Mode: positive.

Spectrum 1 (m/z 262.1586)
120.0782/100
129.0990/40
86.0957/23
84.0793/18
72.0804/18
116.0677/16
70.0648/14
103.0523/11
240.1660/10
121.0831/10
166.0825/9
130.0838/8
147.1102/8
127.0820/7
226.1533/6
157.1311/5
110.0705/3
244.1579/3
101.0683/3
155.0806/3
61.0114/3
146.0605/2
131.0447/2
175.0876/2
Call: Low-mass fragments fit 86.0957 C5H12N+, 72.0804 C4H10N+, 70.0648 C4H8N+. Often a marker: 86.0957 (leucine or isoleucine immonium); isomers are possible. No formula scored well. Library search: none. tR 134 s.

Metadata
Source: Mus musculus
Instrument: impact
Method: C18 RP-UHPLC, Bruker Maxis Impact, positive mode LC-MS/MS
Tags: GNPS, Metabolomics, mus musculus
